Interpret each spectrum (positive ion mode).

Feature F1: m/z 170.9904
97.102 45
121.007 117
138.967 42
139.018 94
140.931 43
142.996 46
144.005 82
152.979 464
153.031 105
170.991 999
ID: Likely inorganic or metal-containing ion. This scan alone may not settle the call. Estimated probability 0.78. Retention time: 6.4 min.

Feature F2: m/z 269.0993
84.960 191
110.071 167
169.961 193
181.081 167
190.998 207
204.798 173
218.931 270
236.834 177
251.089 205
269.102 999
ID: Losses from the precursor: H2O to 251.089. No formula scored well. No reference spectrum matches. Retention time: 6.1 min.

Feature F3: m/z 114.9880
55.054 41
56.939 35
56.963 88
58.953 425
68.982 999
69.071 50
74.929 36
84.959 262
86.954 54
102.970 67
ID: Likely inorganic or metal-containing ion. Estimated probability 0.80. Retention time: 5.7 min.

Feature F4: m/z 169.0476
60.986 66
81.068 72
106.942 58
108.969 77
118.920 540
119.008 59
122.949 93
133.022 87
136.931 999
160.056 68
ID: Best ion formula, uncertain: C6H10NaO4+. The call may need more than this one scan. Much of the strong signal is not assigned to this ion. Retention time: 6.2 min.

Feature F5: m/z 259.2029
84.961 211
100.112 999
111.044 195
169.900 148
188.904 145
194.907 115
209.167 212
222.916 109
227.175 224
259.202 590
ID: Best ion formula, uncertain: C13H27N2O3+. Class: Carboxylic acids and derivatives. Estimated probability 0.55. Retention time: 6.2 min.
Structure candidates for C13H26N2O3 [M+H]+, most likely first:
methyl 6-(6-aminohexylamino)-6-oxohexanoate, COC(=O)CCCCC(=O)NCCCCCCN (14%)
CNC(CC(C)C)C(=O)NC(CC(C)C)C(=O)O (4%)
something else (82%)
Peak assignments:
100.112: C6H14N+
111.044: C6H7O2+
227.175: C12H23N2O2+
259.202: C13H27N2O3+ (precursor)

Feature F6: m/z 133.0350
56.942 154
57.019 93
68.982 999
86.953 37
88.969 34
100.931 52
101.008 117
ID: Reads as magnesium adduct ion (MgC3H9O4+). Estimated probability 0.74. Retention time: 6.2 min.

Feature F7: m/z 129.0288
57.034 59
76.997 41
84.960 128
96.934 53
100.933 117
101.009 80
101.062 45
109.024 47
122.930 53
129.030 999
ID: Likely inorganic or metal-containing ion. This scan alone may not settle the call. Estimated probability 0.78. Retention time: 6.2 min.

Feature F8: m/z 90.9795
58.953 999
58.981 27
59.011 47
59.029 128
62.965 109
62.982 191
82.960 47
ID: Likely inorganic or metal-containing ion. Estimated probability 0.80. Retention time: 5.8 min.

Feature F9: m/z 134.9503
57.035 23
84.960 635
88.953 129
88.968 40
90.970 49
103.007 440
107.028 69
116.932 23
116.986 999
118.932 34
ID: Likely inorganic or metal-containing ion. Estimated probability 0.80. Retention time: 6.1 min.

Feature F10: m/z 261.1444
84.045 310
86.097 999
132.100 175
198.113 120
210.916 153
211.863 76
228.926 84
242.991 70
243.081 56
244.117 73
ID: [M+H]+ of C11H20N2O5; a weak lead is gamma-Glutamylleucine, CC(C)CC(NC(=O)CCC(N)C(=O)O)C(=O)O or something close to it. Class: Carboxylic acids and derivatives. This scan alone may not settle the call. Estimated probability 0.53. Retention time: 5.9 min.
Structure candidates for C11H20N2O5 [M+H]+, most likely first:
gamma-Glutamylleucine, CC(C)CC(NC(=O)CCC(N)C(=O)O)C(=O)O (26%)
gamma-Glu-Ile, CCC(C)C(NC(=O)CCC(N)C(=O)O)C(=O)O (21%)
something else (53%)
Peak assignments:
84.045: C4H6NO+
86.097: C5H12N+
198.113: C10H16NO3+
244.117: C11H18NO5+

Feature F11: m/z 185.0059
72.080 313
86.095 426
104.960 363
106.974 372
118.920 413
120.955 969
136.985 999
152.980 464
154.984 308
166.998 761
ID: Likely inorganic or metal-containing ion. This scan alone may not settle the call. Estimated probability 0.78. Retention time: 6.3 min.

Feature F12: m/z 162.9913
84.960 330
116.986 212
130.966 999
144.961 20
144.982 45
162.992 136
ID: Likely inorganic or metal-containing ion. Estimated probability 0.80. Retention time: 6.2 min.

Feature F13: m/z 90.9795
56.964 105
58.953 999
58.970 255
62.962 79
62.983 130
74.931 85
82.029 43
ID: Likely inorganic or metal-containing ion. Estimated probability 0.80. Retention time: 6.3 min.

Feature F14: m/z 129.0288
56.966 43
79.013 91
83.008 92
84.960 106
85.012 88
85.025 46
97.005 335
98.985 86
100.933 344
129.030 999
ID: Likely inorganic or metal-containing ion. This scan alone may not settle the call. Estimated probability 0.76. Retention time: 5.7 min.

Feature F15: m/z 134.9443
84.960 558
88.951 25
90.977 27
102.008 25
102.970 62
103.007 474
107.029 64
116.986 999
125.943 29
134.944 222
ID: Likely inorganic or metal-containing ion. Estimated probability 0.80. Retention time: 5.7 min.

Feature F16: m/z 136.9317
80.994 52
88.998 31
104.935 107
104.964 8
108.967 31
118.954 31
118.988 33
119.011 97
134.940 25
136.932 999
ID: Likely inorganic or metal-containing ion. This scan alone may not settle the call. Estimated probability 0.64. Retention time: 6.3 min.

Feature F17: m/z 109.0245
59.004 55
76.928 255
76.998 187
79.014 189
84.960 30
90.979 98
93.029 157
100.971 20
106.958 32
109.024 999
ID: Losses from the precursor: CH2O to 79.014, CH4O to 76.998. No formula scored well. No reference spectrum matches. Retention time: 6.4 min.

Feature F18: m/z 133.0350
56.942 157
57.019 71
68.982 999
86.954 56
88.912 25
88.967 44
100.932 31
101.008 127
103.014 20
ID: Reads as magnesium adduct ion (MgC3H9O4+). Estimated probability 0.74. Retention time: 5.7 min.

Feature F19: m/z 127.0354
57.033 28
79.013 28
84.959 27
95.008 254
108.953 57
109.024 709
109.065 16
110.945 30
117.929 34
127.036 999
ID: Losses from the precursor: H2O to 109.024, CH4O to 95.008. No formula scored well. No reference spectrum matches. Retention time: 5.7 min.

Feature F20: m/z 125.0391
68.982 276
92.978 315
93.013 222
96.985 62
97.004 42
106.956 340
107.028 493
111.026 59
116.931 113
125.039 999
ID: Reads as aluminium adduct ion (AlC2H10O4+). Estimated probability 0.79. Retention time: 6.1 min.

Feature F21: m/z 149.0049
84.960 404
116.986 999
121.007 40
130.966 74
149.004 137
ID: Likely inorganic or metal-containing ion. Estimated probability 0.80. Retention time: 6.4 min.

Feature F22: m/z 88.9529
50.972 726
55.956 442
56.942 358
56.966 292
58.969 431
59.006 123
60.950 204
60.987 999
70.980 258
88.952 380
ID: Likely inorganic or metal-containing ion. Estimated probability 0.80. Retention time: 5.9 min.

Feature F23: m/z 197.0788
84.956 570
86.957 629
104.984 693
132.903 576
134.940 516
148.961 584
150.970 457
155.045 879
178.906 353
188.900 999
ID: No formula scored well. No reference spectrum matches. Retention time: 6.5 min.

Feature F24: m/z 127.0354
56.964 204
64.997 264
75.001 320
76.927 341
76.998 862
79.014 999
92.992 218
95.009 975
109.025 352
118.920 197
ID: Reads as magnesium adduct ion (MgC3H7N2O2+). Estimated probability 0.71. Retention time: 6.2 min.

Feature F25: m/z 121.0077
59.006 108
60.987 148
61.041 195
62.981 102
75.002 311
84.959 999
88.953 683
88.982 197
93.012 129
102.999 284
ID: Likely inorganic or metal-containing ion. This scan alone may not settle the call. Estimated probability 0.78. Retention time: 6.0 min.

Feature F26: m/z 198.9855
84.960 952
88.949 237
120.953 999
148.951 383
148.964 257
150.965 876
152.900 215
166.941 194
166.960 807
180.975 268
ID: Likely inorganic or metal-containing ion. This scan alone may not settle the call. Estimated probability 0.78. Retention time: 6.0 min.

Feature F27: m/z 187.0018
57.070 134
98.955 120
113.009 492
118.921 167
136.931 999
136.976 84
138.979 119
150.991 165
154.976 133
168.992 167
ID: Likely inorganic or metal-containing ion. This scan alone may not settle the call. Estimated probability 0.77. Retention time: 6.4 min.

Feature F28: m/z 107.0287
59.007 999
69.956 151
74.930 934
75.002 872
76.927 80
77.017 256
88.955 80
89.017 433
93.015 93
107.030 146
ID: Losses from the precursor: H2O to 89.017, CH4O to 75.002. No formula scored well. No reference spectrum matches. Retention time: 6.1 min.

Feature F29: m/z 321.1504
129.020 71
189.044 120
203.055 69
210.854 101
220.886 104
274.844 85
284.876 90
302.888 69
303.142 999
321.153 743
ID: No formula scored well. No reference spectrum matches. Retention time: 6.5 min.

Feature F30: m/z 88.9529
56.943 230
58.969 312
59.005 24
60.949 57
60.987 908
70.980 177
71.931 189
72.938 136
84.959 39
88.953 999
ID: Likely inorganic or metal-containing ion. Estimated probability 0.80. Retention time: 6.4 min.

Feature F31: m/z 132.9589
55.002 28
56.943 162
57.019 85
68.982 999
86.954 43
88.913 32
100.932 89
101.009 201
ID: Likely inorganic or metal-containing ion. Estimated probability 0.80. Retention time: 5.8 min.

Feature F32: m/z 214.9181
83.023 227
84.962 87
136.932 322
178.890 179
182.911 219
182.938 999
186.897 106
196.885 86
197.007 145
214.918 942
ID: Likely inorganic or metal-containing ion. This scan alone may not settle the call. Estimated probability 0.77. Retention time: 5.8 min.

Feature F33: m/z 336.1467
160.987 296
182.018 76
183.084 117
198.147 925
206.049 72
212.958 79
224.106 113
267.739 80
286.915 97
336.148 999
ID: [M+Na]+ of C12H27NO6S; best candidate, uncertain: CCCCOCC(O)C[N+](C)(C)CC(O)CS(=O)(=O)[O-]. This scan alone may not settle the call. Estimated probability 0.66. Retention time: 5.9 min.
Structure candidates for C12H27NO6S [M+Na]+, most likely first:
CCCCOCC(O)C[N+](C)(C)CC(O)CS(=O)(=O)[O-] (66%)
something else (34%)
Peak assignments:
160.987: C3H6NaO4S+
183.084: C10H15OS+
198.147: C9H21NNaO2+
336.148: C12H27NNaO6S+ (precursor)

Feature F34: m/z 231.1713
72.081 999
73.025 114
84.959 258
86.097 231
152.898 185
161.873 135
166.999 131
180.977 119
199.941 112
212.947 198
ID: Ion C11H23N2O3+, likely [M+H]+ of C11H22N2O3; structure open. Much of the strong signal is not assigned to this ion. Retention time: 5.7 min.

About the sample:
Organism: Mus musculus
Acquired on: 6545 Q-TOF LC/MS
Preparation in this study: BALF extracted with chloroform-methanol-water (1:3:1); LC-MS/MS on Agilent 6545 Q-TOF, Poroshell 120 SB-C18 column (2.1x100 mm, 2.7 um), positive mode.
Treatment: LPS ARDS plus IL4 engineered EVs
Material: bronchoalveolar lavage fluid
Latitude and longitude as deposited: 40.00 N, 83.02 W
Health: ARDS model
Extract: chloroform-methanol-water (1:3:1)
Study: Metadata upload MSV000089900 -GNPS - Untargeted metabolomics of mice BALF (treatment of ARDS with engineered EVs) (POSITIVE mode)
